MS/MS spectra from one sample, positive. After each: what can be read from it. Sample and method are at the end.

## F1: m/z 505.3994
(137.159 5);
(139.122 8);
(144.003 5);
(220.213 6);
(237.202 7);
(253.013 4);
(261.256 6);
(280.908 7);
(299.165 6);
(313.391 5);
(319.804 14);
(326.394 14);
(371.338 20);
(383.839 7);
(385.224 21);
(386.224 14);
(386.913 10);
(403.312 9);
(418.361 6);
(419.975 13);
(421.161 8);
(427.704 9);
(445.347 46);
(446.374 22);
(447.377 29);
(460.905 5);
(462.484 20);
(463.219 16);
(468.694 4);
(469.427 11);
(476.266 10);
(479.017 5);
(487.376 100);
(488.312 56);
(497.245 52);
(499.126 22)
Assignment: Tentative composition C30H53N2O4+. A better scan would help confirm this. Some main peaks are unassigned, so the spectrum may be mixed. tR 16.0 min.

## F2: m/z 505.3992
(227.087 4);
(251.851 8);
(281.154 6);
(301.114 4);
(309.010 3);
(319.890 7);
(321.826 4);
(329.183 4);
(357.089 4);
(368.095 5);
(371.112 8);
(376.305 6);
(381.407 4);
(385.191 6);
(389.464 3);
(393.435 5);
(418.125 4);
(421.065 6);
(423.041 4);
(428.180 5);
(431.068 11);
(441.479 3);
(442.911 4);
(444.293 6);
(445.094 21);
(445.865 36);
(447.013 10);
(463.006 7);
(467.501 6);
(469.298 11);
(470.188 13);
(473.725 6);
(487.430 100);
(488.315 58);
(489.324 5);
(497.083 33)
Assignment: Tentative composition C30H53N2O4+. A better scan would help confirm this. Some main peaks are unassigned, so the spectrum may be mixed. tR 15.8 min.

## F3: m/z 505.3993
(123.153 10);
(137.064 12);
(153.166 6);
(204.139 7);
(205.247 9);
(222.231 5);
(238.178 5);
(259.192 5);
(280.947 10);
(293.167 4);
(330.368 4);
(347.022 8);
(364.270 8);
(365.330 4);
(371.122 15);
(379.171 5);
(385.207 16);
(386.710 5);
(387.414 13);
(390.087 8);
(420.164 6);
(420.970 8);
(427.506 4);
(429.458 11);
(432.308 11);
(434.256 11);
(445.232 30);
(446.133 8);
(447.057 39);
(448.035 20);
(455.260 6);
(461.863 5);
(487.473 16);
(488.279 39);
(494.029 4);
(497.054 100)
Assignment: Tentative composition C30H53N2O4+. A better scan would help confirm this. Some main peaks are unassigned, so the spectrum may be mixed. tR 15.4 min.

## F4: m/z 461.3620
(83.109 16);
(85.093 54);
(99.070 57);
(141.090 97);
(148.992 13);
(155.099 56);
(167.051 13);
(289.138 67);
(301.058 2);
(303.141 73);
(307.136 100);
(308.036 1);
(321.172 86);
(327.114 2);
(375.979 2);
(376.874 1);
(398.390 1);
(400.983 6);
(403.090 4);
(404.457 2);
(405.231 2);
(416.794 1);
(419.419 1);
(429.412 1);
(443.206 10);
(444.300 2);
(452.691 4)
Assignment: Tentative composition C29H49O4+. A better scan would help confirm this. Some main peaks are unassigned, so the spectrum may be mixed. tR 15.8 min.

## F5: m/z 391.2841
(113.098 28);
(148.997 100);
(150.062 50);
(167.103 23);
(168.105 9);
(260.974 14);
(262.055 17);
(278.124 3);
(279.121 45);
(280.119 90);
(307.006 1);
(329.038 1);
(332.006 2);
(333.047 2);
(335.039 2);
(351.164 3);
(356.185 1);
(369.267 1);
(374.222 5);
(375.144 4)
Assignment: Tentative composition C24H39O4+. A better scan would help confirm this. Some main peaks are unassigned, so the spectrum may be mixed. tR 15.4 min.

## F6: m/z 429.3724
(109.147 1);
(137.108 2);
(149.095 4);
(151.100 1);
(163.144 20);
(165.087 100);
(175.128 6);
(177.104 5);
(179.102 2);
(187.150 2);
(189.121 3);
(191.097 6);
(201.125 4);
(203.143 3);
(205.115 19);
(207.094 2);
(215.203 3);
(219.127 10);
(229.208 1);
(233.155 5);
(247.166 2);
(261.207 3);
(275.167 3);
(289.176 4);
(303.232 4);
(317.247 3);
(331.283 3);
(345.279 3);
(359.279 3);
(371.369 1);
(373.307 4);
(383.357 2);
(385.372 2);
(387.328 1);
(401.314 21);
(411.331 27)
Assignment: Ion formula C29H49O2+; adduct and structure open. A better scan would help confirm this. Some main peaks are unassigned, so the spectrum may be mixed. tR 15.9 min.

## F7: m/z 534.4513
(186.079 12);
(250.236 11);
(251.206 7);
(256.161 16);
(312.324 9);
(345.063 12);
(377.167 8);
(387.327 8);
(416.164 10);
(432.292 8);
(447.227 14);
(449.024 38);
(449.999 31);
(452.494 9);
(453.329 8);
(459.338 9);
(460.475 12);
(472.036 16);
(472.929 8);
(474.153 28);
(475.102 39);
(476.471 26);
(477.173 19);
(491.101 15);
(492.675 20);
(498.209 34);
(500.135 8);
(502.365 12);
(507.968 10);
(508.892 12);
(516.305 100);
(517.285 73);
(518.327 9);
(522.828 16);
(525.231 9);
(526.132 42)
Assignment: Tentative composition C33H60NO4+. A better scan would help confirm this. Some main peaks are unassigned, so the spectrum may be mixed. tR 15.4 min.

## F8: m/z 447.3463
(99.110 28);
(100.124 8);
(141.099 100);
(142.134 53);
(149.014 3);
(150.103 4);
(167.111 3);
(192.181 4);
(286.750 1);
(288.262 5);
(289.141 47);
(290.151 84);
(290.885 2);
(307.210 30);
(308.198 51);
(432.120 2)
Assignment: Tentative composition C28H47O4+. A better scan would help confirm this. Some main peaks are unassigned, so the spectrum may be mixed. tR 15.2 min.

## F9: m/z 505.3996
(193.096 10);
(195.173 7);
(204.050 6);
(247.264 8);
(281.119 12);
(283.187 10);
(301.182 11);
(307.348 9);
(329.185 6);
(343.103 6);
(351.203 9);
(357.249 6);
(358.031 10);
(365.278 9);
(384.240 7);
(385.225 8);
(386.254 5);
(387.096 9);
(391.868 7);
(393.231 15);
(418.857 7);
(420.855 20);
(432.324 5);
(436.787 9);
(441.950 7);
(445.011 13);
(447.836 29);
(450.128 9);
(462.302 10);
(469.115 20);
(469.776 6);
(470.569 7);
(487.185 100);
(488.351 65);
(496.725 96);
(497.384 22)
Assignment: Tentative composition C30H53N2O4+. A better scan would help confirm this. Some main peaks are unassigned, so the spectrum may be mixed. tR 15.3 min.

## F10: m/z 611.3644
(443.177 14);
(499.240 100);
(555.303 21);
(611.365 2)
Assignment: Mass differences fit C4H8 to 555.303. Tentative composition C40H52O3P+. Class: Benzene and substituted derivatives. tR 16.0 min.
Ranked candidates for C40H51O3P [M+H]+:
- CC(C)(C)c1ccc(OP(Oc2ccc(-c3ccccc3)cc2)Oc2ccc(C(C)(C)C)cc2C(C)(C)C)c(C(C)(C)C)c1 (in silico): 0.10
- other: 0.90

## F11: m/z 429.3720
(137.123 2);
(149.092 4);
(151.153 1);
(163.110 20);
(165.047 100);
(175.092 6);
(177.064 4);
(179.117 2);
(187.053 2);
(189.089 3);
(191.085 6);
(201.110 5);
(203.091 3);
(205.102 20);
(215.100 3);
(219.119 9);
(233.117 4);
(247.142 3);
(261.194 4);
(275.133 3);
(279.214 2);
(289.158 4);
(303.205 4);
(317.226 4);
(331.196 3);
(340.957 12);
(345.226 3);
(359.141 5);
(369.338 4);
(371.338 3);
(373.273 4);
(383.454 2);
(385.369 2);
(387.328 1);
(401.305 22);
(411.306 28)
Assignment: Ion formula C29H49O2+; adduct and structure open. A better scan would help confirm this. Some main peaks are unassigned, so the spectrum may be mixed. tR 15.3 min.

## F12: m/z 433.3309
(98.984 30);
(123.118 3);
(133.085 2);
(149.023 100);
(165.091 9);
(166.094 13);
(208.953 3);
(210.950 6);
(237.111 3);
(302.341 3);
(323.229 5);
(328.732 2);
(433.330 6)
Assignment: Tentative composition C27H45O4+. tR 15.6 min.
Ranked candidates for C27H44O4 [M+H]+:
- 2-O-decyl 1-O-nonyl benzene-1,2-dicarboxylate, CCCCCCCCCCOC(=O)c1ccccc1C(=O)OCCCCCCCCC: 0.16
- other: 0.84

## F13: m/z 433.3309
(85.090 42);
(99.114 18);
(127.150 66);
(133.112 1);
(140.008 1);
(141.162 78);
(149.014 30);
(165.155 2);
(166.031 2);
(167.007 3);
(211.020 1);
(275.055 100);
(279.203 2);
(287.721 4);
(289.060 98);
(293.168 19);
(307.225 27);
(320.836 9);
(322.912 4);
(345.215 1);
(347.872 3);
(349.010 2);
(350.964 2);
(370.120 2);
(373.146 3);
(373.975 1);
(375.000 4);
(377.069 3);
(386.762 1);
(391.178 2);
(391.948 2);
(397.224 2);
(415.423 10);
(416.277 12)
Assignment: Tentative composition C27H45O4+. A better scan would help confirm this. Some main peaks are unassigned, so the spectrum may be mixed. tR 15.7 min.

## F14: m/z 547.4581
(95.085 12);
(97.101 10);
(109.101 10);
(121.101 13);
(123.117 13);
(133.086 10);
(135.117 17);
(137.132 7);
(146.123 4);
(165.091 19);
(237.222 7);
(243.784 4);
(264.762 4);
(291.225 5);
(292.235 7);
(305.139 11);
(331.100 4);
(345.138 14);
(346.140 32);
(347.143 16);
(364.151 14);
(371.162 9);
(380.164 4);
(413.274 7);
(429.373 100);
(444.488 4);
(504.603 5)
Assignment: By mass alone: 135.117 C10H15+, 123.117 C9H15+, 121.101 C9H13+. No formula scored well. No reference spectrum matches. tR 15.4 min.

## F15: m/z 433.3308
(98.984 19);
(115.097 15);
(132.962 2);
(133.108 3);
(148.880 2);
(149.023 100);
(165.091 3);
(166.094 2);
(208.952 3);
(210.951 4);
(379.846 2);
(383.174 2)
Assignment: Tentative composition C27H45O4+. tR 15.4 min.
Ranked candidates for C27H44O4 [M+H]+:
- 2-O-decyl 1-O-nonyl benzene-1,2-dicarboxylate, CCCCCCCCCCOC(=O)c1ccccc1C(=O)OCCCCCCCCC: 0.16
- other: 0.84

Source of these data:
Sample origin: Homo sapiens
Instrument: LTQ Velos ETD
Method: lipidomics LC-MS/MS positive mode
Material: cerebrospinal fluid
Clinical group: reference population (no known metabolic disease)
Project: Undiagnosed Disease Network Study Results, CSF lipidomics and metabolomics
